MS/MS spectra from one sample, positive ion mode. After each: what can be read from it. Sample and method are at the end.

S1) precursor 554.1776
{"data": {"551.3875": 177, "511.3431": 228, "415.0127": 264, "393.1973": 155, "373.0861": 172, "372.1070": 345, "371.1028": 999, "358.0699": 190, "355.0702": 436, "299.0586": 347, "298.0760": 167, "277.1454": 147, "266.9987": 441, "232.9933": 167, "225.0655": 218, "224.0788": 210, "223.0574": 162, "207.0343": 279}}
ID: Reads as siloxane background ion. This scan alone may not settle the call. Observed at 460 s.

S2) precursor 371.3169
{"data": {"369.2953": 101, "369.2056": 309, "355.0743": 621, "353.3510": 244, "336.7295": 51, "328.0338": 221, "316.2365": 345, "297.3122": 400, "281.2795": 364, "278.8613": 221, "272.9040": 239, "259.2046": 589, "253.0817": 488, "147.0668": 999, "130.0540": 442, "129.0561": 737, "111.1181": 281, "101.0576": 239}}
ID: Ion formula C22H43O4+; adduct and structure open. This scan alone may not settle the call. Some main peaks are unassigned, so the spectrum may be mixed. Observed at 501 s.

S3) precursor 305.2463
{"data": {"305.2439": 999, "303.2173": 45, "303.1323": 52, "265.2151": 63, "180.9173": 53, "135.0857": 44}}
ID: Ion formula C18H34NaO2+; adduct and structure open. This ion alone may not settle the call. Observed at 462 s.

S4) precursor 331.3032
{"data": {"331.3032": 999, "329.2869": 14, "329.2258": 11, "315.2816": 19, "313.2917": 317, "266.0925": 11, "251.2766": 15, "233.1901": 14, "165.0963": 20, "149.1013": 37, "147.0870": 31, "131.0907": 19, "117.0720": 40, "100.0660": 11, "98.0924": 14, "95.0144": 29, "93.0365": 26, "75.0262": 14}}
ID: Neutral losses: H2O to 313.2917. Formula candidates: C23H39O+ 0.52. Under C23H39O+: fragment formulas: 313.2917 C23H37+, 233.1901 C16H25O+. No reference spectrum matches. Observed at 499 s.

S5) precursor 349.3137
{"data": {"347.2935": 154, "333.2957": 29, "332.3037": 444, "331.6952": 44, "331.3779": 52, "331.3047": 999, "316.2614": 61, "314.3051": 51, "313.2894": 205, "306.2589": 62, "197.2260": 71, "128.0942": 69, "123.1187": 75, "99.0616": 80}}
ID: Neutral losses: H2O to 331.3047. Small ions: 123.1187 C9H15+. No formula scored well. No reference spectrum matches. Observed at 478 s.

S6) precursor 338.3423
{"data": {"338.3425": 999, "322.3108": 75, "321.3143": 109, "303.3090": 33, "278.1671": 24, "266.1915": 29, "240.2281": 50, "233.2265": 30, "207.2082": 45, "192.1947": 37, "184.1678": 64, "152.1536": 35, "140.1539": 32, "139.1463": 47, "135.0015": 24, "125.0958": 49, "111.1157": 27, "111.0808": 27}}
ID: A weak lead: FA 22:1 amide, C22H43NO, [M+H]+. Observed at 503 s.

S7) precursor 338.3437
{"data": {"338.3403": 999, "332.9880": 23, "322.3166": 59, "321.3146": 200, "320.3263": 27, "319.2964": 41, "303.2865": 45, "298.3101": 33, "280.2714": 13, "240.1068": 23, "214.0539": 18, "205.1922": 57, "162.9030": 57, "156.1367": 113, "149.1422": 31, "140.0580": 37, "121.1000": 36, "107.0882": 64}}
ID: Likely formula C22H43NO ([M+H]+, ion C22H44NO+). Observed at 502 s.

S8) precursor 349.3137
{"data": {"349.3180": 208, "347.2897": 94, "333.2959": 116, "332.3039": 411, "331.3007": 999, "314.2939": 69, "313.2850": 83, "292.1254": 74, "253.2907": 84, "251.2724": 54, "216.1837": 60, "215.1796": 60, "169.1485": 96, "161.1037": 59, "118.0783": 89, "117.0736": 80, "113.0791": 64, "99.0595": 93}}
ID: Neutral losses: H2O to 331.3007. Formula candidates: C23H41O2+ 0.59. If right, neutral C23H40O2, [M+H]+. Under C23H41O2+: main product ions: 331.3007 C23H39O+, 253.2907 C18H37+, 251.2724 C18H35+. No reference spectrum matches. Observed at 481 s.

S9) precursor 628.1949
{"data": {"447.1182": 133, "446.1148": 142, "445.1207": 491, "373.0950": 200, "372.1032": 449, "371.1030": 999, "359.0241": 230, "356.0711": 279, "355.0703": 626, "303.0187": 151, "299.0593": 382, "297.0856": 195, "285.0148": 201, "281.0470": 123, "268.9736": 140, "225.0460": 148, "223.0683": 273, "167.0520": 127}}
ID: Reads as siloxane background ion. Observed at 488 s.

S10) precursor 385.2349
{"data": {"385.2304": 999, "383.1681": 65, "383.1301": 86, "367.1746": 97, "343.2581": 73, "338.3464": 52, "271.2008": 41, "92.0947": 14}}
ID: Ion formula C22H34NaO4+; adduct and structure open. This ion alone may not settle the call. Observed at 475 s.

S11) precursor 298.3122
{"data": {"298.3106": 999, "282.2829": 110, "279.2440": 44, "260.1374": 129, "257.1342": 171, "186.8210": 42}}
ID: Tentative composition C19H40NO+. Observed at 496 s.

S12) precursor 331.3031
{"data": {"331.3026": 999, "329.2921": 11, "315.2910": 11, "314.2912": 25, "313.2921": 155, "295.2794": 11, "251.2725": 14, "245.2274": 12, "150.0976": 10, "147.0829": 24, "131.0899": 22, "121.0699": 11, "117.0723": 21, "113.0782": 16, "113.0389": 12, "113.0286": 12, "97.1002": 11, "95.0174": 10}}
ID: Neutral losses: H2O to 313.2921. Formula candidates: C23H39O+ 0.58. Under C23H39O+: peaks explained: 313.2921 C23H37+, 251.2725 C18H35+, 245.2274 C18H29+, 97.1002 C7H13+. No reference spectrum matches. Observed at 465 s.

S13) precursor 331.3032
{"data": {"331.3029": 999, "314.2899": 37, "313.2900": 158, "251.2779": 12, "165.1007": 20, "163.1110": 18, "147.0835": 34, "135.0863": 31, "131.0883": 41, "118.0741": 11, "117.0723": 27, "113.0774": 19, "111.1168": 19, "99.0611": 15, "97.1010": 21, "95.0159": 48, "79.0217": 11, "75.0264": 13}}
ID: Neutral losses: H2O to 313.2900. Small ions: 111.1168 C8H15+, 97.1010 C7H13+. No formula scored well. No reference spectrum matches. Observed at 466 s.

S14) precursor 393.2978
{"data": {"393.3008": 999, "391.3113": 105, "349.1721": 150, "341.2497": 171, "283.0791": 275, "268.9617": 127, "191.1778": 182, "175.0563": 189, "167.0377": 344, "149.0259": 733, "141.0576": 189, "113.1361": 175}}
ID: Tentative composition C22H42NaO4+. This scan alone may not settle the call. Some main peaks are unassigned, so the spectrum may be mixed. Observed at 503 s.

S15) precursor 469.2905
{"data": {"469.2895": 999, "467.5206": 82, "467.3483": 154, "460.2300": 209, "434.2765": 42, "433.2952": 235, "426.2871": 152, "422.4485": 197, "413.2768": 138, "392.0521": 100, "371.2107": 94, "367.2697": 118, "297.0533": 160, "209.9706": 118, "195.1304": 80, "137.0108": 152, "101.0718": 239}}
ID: Neutral losses: HNCO to 426.2871. Small ions: 101.0718 C4H9N2O+. No formula scored well. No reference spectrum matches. Observed at 474 s.

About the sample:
MS platform: maXis
Run type: blank
Method: C18 reverse phase, ESI positive, maXis
Title: Shiseido skin samples
Repository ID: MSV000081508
